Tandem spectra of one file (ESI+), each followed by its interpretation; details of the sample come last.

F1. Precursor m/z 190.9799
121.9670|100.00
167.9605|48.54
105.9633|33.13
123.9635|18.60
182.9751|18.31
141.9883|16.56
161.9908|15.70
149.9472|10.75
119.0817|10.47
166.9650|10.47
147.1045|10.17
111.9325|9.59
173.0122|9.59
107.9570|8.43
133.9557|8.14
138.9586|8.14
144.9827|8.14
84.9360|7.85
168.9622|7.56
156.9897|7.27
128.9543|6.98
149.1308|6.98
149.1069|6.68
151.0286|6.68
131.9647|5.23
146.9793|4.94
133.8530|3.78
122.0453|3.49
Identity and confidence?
Reads as inorganic or metal-containing ion. A better scan would help confirm this. tR 375 s.

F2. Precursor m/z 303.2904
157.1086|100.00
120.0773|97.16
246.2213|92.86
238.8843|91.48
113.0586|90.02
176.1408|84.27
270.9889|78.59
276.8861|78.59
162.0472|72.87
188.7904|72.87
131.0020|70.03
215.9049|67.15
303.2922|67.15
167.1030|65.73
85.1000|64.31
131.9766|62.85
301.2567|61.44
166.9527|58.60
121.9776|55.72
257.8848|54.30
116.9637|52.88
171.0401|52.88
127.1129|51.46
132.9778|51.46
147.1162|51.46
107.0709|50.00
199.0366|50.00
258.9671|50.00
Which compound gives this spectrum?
Best ion formula, uncertain: C18H39O3+. A better scan would help confirm this. Some main peaks are unassigned, so the spectrum may be mixed. tR 358 s.

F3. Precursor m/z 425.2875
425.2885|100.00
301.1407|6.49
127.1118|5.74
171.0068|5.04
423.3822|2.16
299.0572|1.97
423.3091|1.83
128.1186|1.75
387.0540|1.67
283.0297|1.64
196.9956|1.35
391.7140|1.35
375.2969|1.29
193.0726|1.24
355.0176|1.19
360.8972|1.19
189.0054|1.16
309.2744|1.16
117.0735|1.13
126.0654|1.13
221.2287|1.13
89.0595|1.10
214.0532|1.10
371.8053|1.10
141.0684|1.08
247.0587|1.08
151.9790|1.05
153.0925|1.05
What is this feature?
Unassigned. tR 353 s.

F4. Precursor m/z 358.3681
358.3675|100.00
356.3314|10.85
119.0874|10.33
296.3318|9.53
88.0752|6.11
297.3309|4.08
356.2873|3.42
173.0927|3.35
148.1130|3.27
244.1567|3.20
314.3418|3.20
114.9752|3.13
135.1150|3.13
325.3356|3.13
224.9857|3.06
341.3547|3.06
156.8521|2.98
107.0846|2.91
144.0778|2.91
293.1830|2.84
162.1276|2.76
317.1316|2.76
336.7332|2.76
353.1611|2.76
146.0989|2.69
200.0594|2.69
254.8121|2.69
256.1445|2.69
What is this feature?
Unassigned. tR 376 s.

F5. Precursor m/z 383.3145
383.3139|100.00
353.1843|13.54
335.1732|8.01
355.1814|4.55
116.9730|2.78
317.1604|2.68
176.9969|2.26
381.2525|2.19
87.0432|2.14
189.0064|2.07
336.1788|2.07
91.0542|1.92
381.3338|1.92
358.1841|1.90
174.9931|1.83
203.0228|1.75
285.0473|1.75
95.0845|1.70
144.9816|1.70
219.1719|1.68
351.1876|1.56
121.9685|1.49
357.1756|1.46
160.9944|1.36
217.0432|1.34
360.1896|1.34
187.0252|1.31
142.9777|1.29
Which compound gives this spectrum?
Ion formula C23H43O4+; adduct and structure open. A better scan would help confirm this. tR 372 s.

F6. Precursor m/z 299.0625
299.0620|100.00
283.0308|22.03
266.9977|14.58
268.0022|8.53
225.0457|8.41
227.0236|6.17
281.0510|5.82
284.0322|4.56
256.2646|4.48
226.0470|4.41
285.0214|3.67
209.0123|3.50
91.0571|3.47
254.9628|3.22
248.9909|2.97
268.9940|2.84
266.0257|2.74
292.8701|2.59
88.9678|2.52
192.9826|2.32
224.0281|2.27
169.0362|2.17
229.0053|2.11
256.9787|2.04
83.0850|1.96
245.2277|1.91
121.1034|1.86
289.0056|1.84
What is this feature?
Neutral losses: H2O to 281.0510. tR 349 s.

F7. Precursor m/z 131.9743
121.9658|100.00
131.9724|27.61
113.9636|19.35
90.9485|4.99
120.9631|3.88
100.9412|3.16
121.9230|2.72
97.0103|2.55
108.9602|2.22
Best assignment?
Likely iron adduct ion: FeC2H6NO2+. tR 363 s.

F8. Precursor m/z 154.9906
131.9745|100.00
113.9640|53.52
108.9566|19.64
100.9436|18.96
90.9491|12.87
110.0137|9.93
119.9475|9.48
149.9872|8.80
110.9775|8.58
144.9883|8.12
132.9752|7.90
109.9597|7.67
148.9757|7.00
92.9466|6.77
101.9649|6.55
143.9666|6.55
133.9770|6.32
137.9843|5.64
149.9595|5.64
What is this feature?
Reads as inorganic or metal-containing ion. tR 372 s.

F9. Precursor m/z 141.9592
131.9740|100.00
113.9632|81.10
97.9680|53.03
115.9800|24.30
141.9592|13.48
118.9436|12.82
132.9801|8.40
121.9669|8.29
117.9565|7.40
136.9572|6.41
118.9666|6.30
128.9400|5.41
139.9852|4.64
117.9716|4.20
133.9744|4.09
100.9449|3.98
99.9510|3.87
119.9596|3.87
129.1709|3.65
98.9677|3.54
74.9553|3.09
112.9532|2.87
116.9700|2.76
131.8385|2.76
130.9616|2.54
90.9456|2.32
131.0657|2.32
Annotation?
Reads as inorganic or metal-containing ion. tR 364 s.

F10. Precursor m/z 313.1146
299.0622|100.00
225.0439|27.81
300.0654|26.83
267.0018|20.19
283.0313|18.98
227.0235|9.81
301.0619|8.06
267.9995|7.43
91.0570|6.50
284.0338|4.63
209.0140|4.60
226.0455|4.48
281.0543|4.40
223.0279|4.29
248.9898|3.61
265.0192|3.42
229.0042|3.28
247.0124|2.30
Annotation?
Reads as siloxane background ion. tR 348 s.

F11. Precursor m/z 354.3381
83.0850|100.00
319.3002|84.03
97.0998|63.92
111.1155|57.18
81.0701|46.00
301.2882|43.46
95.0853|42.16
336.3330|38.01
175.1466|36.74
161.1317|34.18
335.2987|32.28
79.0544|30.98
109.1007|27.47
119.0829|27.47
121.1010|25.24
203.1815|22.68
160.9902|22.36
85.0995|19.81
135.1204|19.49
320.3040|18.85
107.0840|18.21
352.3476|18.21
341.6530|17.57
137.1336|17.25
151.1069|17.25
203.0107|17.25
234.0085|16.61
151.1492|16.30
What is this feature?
Best ion formula, uncertain: C22H44NO2+. tR 360 s.

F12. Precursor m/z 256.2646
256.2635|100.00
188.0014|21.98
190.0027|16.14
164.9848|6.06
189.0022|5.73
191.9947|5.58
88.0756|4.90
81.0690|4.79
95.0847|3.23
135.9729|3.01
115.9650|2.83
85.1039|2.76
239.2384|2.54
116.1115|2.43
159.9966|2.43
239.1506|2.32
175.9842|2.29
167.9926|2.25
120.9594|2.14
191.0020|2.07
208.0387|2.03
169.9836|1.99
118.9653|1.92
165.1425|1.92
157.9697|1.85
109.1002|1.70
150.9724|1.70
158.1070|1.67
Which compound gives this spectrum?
Best ion formula, uncertain: C16H34NO+. A better scan would help confirm this. tR 352 s.

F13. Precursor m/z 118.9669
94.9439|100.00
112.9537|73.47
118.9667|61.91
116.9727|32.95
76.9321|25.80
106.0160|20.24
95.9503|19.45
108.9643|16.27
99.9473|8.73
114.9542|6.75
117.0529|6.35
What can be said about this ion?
Reads as inorganic or metal-containing ion. tR 366 s.

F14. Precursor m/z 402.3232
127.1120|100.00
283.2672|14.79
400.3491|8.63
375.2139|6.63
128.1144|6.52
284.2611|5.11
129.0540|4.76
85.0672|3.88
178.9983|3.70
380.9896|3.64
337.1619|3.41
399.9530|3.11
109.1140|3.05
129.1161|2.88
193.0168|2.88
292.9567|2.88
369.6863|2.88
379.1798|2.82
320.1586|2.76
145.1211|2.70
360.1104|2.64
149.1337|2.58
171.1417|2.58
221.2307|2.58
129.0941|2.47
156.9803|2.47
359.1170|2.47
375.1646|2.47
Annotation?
Tentative formulas, best first: C22H44NO5+, score 0.18. tR 344 s.

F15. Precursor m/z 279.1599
149.0228|100.00 C8H5O3+ loss of C8H18O
277.2772|15.86
150.0300|14.47 C8H6O3+•
167.0320|10.11
121.0906|9.41
234.7300|8.36
130.9801|6.79
217.8826|6.79
212.9786|6.62
166.0603|6.27
232.1122|6.27
121.9573|6.10
169.9685|6.10
135.0831|5.92
271.1767|5.92
96.0879|5.75
126.9502|5.75
258.2250|5.75
172.9854|5.58
166.9804|5.40
178.9904|5.40
198.9457|5.40
254.9565|5.40
97.0691|5.23
233.1357|5.23
268.9838|5.23
121.0392|5.05
226.8661|5.05
Annotation?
Likely formula C16H22O4 ([M+H]+, ion C16H23O4+). tR 382 s.

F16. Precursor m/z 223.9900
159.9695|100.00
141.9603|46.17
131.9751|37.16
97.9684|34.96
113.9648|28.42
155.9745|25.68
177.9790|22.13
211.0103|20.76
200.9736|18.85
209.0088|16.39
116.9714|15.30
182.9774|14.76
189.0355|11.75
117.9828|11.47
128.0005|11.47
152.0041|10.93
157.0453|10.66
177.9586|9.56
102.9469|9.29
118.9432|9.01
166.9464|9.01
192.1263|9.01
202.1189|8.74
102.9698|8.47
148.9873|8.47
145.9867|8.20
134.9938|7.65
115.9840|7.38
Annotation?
Tentative formulas, best first: C6H7KN3O2S+, score 0.21. tR 382 s.

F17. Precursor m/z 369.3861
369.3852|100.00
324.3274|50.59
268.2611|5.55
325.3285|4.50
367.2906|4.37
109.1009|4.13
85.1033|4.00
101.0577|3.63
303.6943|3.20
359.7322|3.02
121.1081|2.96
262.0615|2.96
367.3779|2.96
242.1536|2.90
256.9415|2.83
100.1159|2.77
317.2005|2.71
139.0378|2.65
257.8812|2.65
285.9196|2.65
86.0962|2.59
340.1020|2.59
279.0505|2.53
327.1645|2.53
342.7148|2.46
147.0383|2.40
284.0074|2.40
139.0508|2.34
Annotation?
Neutral losses: C2H7N to 324.3274. tR 367 s.

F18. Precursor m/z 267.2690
109.1008|100.00 C8H13+ loss of C10H22O
83.0853|61.47 C6H11+ loss of C12H24O
95.0867|28.78
97.1011|28.03 C7H13+ loss of C11H22O
81.0676|21.98
179.1803|19.46 C13H23+ loss of C5H12O
267.2692|19.26 C18H35O+ precursor
159.9697|18.48
243.0716|15.95
127.1114|14.98 C8H15O+ loss of C10H20
123.1126|12.45
111.1163|11.48 C8H15+ loss of C10H20O
255.0786|9.53
165.1609|8.56
142.9853|8.37
184.9656|8.37
248.2419|8.17
172.8953|7.98
105.9533|7.78
248.1037|7.39
185.9928|7.20
191.1726|7.20
211.2052|7.20 C14H27O+ loss of C4H8
249.2525|7.20
236.1416|7.01
140.9642|6.81
154.9769|6.81
176.0633|6.81
What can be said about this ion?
Likely formula C18H34O ([M+H]+, ion C18H35O+). tR 362 s.

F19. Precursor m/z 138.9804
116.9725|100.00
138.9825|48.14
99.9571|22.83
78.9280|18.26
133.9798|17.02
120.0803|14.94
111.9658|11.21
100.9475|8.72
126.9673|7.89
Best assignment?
Reads as inorganic or metal-containing ion. tR 373 s.

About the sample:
Instrument: maXis
Run type: blank
Dataset: AMG 500 09202016
